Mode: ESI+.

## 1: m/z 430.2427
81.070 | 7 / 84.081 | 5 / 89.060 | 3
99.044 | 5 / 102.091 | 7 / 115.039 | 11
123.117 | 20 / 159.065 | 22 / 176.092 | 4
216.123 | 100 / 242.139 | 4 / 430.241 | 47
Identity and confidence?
Main product ions: 216.123 C10H18NO4+, 159.065 C7H11O4+, 123.117 C9H15+, 115.039 C5H7O3+. [M+H]+ of C21H35NO8, probably COC(=O)CCC(=O)OCCN1C(C)(C)CC(OC(=O)CCC(=O)OC)CC1(C)C. Likely class: Carboxylic acids and derivatives. It comes off at 2.6 min.
Ranked candidates for C21H35NO8 [M+H]+: COC(=O)CCC(=O)OCCN1C(C)(C)CC(OC(=O)CCC(=O)OC)CC1(C)C: 0.78 | none of these: 0.22

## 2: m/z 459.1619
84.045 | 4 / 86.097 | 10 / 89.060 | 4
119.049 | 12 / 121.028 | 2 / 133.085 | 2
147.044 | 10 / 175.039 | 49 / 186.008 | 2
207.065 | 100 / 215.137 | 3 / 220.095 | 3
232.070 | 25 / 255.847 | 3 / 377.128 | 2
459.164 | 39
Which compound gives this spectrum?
Fragments with one fitting formula: 86.097 C5H12N+. No confident formula. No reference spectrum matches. It comes off at 2.8 min.

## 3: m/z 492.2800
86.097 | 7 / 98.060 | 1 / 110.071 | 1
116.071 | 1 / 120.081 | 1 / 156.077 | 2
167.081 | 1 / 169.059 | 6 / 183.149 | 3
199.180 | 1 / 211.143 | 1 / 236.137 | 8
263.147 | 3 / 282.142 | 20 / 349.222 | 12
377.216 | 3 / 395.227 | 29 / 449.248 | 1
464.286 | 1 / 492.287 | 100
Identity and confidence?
Fragments with one fitting formula: 156.077 C6H10N3O2+, 86.097 C5H12N+. Possible markers: 86.097 (leucine or isoleucine immonium). No confident formula. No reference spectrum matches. It comes off at 2.6 min.

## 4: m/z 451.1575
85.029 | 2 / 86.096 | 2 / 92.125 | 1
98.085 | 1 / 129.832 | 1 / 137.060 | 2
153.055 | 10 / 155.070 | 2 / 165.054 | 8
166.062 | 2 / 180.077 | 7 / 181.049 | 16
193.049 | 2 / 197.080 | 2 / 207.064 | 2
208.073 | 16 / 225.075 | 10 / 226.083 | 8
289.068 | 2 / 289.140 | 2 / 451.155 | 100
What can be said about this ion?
Fragments with one fitting formula: 153.055 C8H9O3+, 86.096 C5H12N+, 85.029 C4H5O2+. Formula candidates: C20H28NaO10+, score 0.13. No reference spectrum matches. It comes off at 2.7 min.

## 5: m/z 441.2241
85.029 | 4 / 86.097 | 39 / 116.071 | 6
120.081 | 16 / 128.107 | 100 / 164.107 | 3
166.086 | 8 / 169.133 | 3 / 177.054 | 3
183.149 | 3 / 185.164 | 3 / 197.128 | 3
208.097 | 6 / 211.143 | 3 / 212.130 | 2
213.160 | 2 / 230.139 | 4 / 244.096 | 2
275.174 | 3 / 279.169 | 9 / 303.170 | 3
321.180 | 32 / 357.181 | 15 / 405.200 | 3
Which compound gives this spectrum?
Fragment formulas: 321.180 C17H25N2O4+, 128.107 C7H14NO+, 86.097 C5H12N+. C21H33N2O8+; most likely C21H32N2O8 as [M+H]+. No structure assigned. Likely class: Carboxylic acids and derivatives. It comes off at 2.7 min.
Ranked candidates for C21H32N2O8 [M+H]+: CC(C)CC(NC1OC(CO)C(O)C(O)C1O)C(=O)NC(Cc1ccccc1)C(=O)O (in silico): 0.11 | none of these: 0.89

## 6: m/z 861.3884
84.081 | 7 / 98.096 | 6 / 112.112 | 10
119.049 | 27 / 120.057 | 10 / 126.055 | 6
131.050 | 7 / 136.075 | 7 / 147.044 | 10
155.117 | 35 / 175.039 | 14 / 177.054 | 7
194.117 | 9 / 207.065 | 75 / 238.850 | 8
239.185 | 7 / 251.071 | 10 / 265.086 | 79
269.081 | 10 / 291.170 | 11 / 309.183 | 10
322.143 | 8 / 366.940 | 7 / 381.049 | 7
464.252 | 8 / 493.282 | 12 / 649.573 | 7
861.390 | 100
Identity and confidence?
Fragments with one fitting formula: 112.112 C7H14N+, 98.096 C6H12N+, 84.081 C5H10N+. No confident formula. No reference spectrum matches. It comes off at 2.8 min.

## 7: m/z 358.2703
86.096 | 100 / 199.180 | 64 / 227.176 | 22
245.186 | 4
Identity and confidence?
C18H36N3O4+; most likely C18H35N3O4 as [M+H]+. No structure assigned. It comes off at 2.7 min.
Ranked candidates for C18H35N3O4 [M+H]+: Leu-leu-leu, CC(C)CC(N)C(=O)NC(CC(C)C)C(=O)NC(CC(C)C)C(=O)O: 0.15 | Ile-Ile-Ile, CCC(C)C(N)C(=O)NC(C(=O)NC(C(=O)O)C(C)CC)C(C)CC: 0.04 | none of these: 0.81

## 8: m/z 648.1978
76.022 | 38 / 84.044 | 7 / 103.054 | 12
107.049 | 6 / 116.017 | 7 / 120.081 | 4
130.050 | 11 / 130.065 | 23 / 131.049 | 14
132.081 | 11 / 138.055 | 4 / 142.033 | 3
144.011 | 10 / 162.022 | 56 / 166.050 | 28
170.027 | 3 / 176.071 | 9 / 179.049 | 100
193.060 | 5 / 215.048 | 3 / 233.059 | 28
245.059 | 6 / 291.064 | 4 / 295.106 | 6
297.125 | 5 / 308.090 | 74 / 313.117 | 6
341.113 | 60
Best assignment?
Fragments with one fitting formula: 132.081 C9H10N+, 130.065 C9H8N+, 130.050 C5H8NO3+, 103.054 C8H7+, 84.044 C4H6NO+. Possible markers: 130.065 (indole methylene). No confident formula. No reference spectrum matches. It comes off at 2.7 min.

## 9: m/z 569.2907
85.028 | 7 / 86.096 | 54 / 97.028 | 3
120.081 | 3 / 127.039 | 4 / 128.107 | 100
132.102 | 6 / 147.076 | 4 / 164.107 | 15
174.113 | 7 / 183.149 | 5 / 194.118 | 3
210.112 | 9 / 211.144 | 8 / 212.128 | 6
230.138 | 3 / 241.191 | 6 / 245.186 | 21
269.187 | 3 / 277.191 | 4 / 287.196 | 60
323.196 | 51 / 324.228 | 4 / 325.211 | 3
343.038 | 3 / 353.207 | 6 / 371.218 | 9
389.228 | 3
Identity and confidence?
Losses from the precursor: C12H20O10 to 245.186. Fragments with one fitting formula: 86.096 C5H12N+, 85.028 C4H5O2+. Possible markers: 86.096 (leucine or isoleucine immonium). No confident formula. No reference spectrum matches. It comes off at 2.6 min.

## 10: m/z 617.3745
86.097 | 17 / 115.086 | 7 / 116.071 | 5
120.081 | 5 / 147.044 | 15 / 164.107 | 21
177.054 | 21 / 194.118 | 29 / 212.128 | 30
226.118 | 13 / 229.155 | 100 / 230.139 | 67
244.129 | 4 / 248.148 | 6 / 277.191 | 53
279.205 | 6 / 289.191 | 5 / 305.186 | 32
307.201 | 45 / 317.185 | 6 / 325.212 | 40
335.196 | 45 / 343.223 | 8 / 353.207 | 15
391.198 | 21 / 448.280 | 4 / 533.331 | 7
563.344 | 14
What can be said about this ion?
Losses from the precursor: 3 H2O to 563.344. Fragments with one fitting formula: 116.071 C5H10NO2+, 115.086 C5H11N2O+, 86.097 C5H12N+. Possible markers: 86.097 (leucine or isoleucine immonium). No confident formula. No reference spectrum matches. It comes off at 2.7 min.

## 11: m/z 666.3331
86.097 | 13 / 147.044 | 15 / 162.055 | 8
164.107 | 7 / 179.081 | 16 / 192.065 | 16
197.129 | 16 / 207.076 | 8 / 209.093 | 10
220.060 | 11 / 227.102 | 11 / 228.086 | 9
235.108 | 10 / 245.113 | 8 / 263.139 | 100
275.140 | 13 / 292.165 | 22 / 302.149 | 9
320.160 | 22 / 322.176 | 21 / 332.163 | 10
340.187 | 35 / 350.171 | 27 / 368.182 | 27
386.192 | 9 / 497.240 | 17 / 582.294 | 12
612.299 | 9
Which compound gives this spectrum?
Best ion formula, uncertain: C31H48N5O11+. A better scan would help confirm this. It comes off at 2.6 min.

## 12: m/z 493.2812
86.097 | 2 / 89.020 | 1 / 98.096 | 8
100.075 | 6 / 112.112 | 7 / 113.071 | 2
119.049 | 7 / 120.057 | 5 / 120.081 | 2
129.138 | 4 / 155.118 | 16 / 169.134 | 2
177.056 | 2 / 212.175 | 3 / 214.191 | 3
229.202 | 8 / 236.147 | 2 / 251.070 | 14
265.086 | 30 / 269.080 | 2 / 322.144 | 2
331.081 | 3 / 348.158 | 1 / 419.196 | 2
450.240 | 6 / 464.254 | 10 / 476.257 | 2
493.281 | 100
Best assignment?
Main product ions: 265.086 C17H13O3+, 251.070 C16H11O3+, 155.118 C8H15N2O+. Tentatively O=C1C2c3cc(ccc3OC2c2ccc(O)cc2)C2CC(O)=NCCCN1CCCCNCCCN2 or a related isomer (C28H36N4O4, [M+H]+). Likely class: 2-arylbenzofuran flavonoids. It comes off at 2.7 min.
Ranked candidates for C28H36N4O4 [M+H]+: O=C1C2c3cc(ccc3OC2c2ccc(O)cc2)C2CC(O)=NCCCN1CCCCNCCCN2: 0.35 | O=C1CC2NCCCNCCCCN(CCCN1)C(=O)C=Cc1ccc(O)c(c1)Oc1ccc2cc1: 0.12 | O=C1CC2NCCCNCCCCN(CCCN1)C(=O)C1c3c(cccc32)OC1c1ccc(O)cc1: 0.11 | O=C1CC2NCCCCNCCCN(CCCN1)C(=O)C1c3cc2ccc3OC1c1ccc(O)cc1: 0.06 | none of these: 0.36

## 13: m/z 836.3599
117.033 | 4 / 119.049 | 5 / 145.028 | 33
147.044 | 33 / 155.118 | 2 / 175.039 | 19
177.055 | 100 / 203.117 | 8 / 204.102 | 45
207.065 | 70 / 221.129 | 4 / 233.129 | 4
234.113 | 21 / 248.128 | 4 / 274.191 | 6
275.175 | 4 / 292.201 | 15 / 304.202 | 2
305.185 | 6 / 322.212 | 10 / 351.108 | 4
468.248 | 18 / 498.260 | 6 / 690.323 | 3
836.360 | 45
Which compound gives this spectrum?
C43H54N3O14+; most likely C43H53N3O14 as [M+H]+. No structure assigned. A better scan would help confirm this. It comes off at 2.7 min.

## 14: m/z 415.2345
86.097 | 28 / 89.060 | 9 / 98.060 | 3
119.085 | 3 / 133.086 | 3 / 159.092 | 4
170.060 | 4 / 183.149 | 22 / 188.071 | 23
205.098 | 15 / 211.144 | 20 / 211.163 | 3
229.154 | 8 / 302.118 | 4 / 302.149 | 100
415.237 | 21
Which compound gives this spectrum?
Tentatively CC(C)CC(N)C(=O)N1CCCC1C(=O)NC(Cc1c[nH]c2ccccc12)C(=O)O or a related isomer (C22H30N4O4, [M+H]+). Likely class: Carboxylic acids and derivatives. It comes off at 2.7 min.
Ranked candidates for C22H30N4O4 [M+H]+: CC(C)CC(N)C(=O)N1CCCC1C(=O)NC(Cc1c[nH]c2ccccc12)C(=O)O: 0.17 | none of these: 0.83

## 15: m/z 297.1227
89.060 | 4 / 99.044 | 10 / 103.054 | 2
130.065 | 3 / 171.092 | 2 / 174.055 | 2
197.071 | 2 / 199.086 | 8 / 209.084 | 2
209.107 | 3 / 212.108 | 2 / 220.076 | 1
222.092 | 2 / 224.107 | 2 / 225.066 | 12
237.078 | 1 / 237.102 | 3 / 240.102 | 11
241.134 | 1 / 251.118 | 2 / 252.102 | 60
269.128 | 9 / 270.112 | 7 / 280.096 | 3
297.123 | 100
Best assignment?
Likely metal adduct ion. It comes off at 2.6 min.

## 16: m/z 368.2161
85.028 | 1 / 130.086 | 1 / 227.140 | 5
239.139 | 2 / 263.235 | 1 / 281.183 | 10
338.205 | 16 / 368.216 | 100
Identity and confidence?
Losses from the precursor: CH2O to 338.205. Best ion formula, uncertain: C16H31N3NaO5+. A better scan would help confirm this. It comes off at 2.7 min.

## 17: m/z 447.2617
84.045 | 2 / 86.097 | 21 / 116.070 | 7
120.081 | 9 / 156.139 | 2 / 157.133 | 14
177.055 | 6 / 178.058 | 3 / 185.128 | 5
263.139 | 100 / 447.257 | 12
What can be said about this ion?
Best ion formula, uncertain: C23H35N4O5+. A better scan would help confirm this. It comes off at 2.7 min.

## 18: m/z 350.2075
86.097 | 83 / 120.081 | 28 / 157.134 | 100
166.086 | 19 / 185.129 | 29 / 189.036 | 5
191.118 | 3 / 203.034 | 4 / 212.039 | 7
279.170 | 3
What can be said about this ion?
Peaks explained: 185.129 C9H17N2O2+, 157.134 C8H17N2O+, 86.097 C5H12N+. [M+H]+ of C18H27N3O4; probably Ile-Ala-Phe, CCC(C)C(N)C(=O)NC(C)C(=O)NC(Cc1ccccc1)C(=O)O or a near isomer. Likely class: Polypeptides. It comes off at 2.6 min.
Ranked candidates for C18H27N3O4 [M+H]+: Ile-Ala-Phe, CCC(C)C(N)C(=O)NC(C)C(=O)NC(Cc1ccccc1)C(=O)O: 0.72 | Leu-Ala-Phe, CC(C)CC(N)C(=O)NC(C)C(=O)NC(Cc1ccccc1)C(=O)O: 0.06 | none of these: 0.22

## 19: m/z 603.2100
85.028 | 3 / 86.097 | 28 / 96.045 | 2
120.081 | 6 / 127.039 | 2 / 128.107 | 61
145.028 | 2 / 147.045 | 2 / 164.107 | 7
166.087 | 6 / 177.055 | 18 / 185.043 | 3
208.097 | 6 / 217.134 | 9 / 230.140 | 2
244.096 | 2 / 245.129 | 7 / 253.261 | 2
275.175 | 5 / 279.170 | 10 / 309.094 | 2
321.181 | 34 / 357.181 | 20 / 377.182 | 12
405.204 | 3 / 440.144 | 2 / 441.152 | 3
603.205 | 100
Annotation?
Fragments with one fitting formula: 166.087 C9H12NO2+, 164.107 C10H14NO+, 120.081 C8H10N+, 86.097 C5H12N+, 85.028 C4H5O2+. Possible markers: 86.097 (leucine or isoleucine immonium). No confident formula. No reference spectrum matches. It comes off at 2.7 min.

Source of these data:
Sample origin: Zea mays, Bacillus subtilis
Instrument: Q-Exactive
Study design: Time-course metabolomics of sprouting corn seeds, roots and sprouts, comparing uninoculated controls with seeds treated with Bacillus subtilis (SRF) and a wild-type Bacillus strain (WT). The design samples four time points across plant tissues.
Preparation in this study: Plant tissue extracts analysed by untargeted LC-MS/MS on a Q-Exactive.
Time: time point T4
Material: seed
Data set: Corn Time Laps II
Tags: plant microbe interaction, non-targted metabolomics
